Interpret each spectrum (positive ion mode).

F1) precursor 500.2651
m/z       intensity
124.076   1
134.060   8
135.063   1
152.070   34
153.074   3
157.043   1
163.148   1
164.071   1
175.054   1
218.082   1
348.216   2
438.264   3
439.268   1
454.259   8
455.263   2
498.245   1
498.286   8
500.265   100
Losses from the precursor: CH2O2 to 454.259. Fragments with one fitting formula: 152.070 C8H10NO2+. RT = 431 s

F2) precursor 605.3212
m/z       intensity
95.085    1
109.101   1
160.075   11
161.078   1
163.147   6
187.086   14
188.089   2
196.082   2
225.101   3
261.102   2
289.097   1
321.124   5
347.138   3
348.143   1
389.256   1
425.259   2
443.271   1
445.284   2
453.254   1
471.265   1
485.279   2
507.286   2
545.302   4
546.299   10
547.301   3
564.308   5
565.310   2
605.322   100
Losses from the precursor: C6H12O6 to 425.259. Fragments with one fitting formula: 163.147 C12H19+, 109.101 C8H13+, 95.085 C7H11+. RT = 515 s

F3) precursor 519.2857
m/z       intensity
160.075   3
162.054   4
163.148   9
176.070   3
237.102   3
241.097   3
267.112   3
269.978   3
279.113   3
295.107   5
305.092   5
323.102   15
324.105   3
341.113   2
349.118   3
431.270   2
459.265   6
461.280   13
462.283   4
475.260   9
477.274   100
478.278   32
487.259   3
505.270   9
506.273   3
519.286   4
Losses from the precursor: C2H2O to 477.274. Fragments with one fitting formula: 163.148 C12H19+. RT = 438 s

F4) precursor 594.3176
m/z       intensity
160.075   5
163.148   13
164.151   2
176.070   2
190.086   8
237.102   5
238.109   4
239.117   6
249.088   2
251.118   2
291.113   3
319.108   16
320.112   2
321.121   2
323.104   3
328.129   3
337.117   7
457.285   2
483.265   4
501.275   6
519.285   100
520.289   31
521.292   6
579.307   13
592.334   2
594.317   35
Losses from the precursor: C2H5NO2 to 519.285. Fragments with one fitting formula: 163.148 C12H19+. RT = 437 s

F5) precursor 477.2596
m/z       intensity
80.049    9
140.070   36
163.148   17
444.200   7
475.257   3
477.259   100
Candidate ion formulas, none certain: C25H37N2O7+, score 0.09. Fragments with one fitting formula: 163.148 C12H19+, 140.070 C7H10NO2+, 80.049 C5H6N+. RT = 464 s

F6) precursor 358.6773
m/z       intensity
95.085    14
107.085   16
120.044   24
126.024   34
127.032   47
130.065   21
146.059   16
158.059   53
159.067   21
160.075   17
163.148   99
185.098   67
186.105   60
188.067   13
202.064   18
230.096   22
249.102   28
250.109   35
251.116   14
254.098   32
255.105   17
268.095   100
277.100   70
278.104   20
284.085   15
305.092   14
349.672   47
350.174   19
Fragments with one fitting formula: 130.065 C9H8N+, 107.085 C8H11+, 95.085 C7H11+. Possible markers: 130.065 (indole methylene). RT = 427 s

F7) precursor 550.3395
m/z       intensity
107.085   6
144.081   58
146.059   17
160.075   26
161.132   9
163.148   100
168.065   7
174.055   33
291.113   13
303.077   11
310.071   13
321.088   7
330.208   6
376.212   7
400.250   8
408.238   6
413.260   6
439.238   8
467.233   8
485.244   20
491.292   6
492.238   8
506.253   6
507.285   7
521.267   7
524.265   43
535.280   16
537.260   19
Fragments with one fitting formula: 163.148 C12H19+, 161.132 C12H17+, 144.081 C10H10N+, 107.085 C8H11+. RT = 454 s

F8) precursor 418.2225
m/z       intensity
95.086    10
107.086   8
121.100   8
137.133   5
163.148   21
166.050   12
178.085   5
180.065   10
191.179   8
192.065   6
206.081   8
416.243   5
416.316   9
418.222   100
Candidate ion formulas, none certain: C23H32NO6+, score 0.65. Under C23H32NO6+: fragments: 206.081 C11H12NO3+, 192.065 C10H10NO3+, 191.179 C14H23+, 180.065 C9H10NO3+, 178.085 C10H12NO2+, 166.050 C8H8NO3+, 163.148 C12H19+, 137.133 C10H17+, 121.100 C9H13+, 107.086 C8H11+, 95.086 C7H11+. RT = 430 s

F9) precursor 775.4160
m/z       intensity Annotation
138.055   13        C7H8NO2+
152.033   9         C7H6NO3+
163.147   32        C12H19+
164.151   5
178.049   22        C9H8NO3+
179.052   3
180.065   7         C9H10NO3+
196.061   4         C9H10NO4+
206.044   49        C10H8NO4+
207.048   6
208.059   4
222.040   5         C10H8NO5+
224.055   100       C10H10NO5+
225.058   11
344.222   5         C21H30NO3+
348.217   4
360.254   5         C22H34NO3+
370.201   6         C22H28NO4+
382.236   5         C24H32NO3+
386.195   3
388.213   16        C25H28N2O2+•
389.216   3
400.246   46        C24H34NO4+
401.250   8
567.235   3
569.252   3
757.406   4         C44H57N2O9+
775.417   34        C44H59N2O10+ (precursor)
Likely formula C22H29NO5 ([2M+H]+, ion C44H59N2O10+). Another ion of the same compound would help confirm this. RT = 502 s

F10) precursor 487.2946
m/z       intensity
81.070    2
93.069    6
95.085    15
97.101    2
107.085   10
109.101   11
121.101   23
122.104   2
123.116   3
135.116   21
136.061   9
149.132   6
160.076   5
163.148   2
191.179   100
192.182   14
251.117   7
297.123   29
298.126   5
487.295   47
Fragments with one fitting formula: 149.132 C11H17+, 135.116 C10H15+, 121.101 C9H13+, 109.101 C8H13+, 107.085 C8H11+, 95.085 C7H11+, 93.069 C7H9+. RT = 516 s

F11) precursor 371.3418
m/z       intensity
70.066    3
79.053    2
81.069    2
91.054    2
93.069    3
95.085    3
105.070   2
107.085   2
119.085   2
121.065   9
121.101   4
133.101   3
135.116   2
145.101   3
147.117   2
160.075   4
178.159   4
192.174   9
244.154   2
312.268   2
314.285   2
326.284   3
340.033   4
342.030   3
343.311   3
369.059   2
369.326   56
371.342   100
Best ion formula, uncertain: C25H43N2+. RT = 431 s

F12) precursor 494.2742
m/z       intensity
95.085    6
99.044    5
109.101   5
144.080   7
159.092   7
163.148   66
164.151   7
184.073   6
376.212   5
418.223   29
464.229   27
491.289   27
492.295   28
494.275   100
Fragments with one fitting formula: 163.148 C12H19+, 159.092 C10H11N2+, 144.080 C10H10N+, 109.101 C8H13+, 99.044 C5H7O2+, 95.085 C7H11+. RT = 491 s

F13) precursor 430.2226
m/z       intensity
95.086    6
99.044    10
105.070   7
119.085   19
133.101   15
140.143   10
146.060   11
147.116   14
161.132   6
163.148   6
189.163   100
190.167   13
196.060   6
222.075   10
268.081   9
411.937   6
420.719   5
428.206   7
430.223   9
Candidate ion formulas, none certain: C24H32NO6+, score 0.55. Under C24H32NO6+: peaks explained: 268.081 C12H14NO6+, 222.075 C11H12NO4+, 196.060 C9H10NO4+, 189.163 C14H21+, 163.148 C12H19+, 161.132 C12H17+, 147.116 C11H15+, 133.101 C10H13+, 119.085 C9H11+, 105.070 C8H9+, 99.044 C5H7O2+, 95.086 C7H11+. RT = 465 s

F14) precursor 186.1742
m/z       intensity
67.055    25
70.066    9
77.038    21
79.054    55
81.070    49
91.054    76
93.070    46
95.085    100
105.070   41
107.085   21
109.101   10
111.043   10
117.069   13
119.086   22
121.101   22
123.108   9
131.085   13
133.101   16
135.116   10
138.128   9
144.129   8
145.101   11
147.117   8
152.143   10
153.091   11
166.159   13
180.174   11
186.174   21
No confident match or formula. RT = 431 s

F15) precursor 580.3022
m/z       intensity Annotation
160.076   11        C10H10NO+
163.148   9         C12H19+
176.070   42        C10H10NO2+
177.073   5
241.096   3         C14H13N2O2+
295.107   3         C17H15N2O3+
405.239   6         C23H29N6O+
461.279   3
562.291   12        C33H36N7O2+
563.293   4
580.303   100       C33H38N7O3+ (precursor)
Best ion formula, uncertain: C33H38N7O3+. RT = 450 s

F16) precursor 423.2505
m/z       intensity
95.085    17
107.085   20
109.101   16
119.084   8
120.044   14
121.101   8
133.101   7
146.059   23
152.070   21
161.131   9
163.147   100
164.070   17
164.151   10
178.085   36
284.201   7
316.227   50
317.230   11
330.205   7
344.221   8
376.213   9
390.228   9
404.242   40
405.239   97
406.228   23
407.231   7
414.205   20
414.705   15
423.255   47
Ion formula C25H36NaO4+; adduct and structure open. Another ion of the same compound would help confirm this. RT = 463 s

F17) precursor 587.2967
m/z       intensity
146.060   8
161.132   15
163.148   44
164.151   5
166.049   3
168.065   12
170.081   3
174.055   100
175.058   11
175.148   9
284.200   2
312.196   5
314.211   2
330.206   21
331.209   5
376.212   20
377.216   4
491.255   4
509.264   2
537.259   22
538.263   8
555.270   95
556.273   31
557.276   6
Losses from the precursor: CH4O to 555.270. Fragments with one fitting formula: 163.148 C12H19+, 161.132 C12H17+. RT = 453 s

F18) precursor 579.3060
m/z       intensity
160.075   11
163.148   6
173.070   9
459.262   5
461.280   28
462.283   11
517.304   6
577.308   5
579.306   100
Candidate ion formulas, none certain: C33H43N2O7+, score 0.16. Fragments with one fitting formula: 163.148 C12H19+. RT = 486 s

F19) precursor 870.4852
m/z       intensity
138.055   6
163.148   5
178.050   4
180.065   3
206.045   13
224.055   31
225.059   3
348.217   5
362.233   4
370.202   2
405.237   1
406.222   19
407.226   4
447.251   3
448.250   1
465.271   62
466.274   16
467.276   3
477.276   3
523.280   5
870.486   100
Fragments with one fitting formula: 163.148 C12H19+, 138.055 C7H8NO2+. RT = 494 s

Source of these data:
Organism: Dendrilla (sponge)
Sample: setting: Solomon Islands; method: C18 reversed phase, positive ESI, Bruker ImpactII Qq-TOF; extract: dichloromethane-methanol (1:1); material: frozen sponge tissue
Dataset: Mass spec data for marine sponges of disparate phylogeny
Keywords: Marine sponge, Natural products
MassIVE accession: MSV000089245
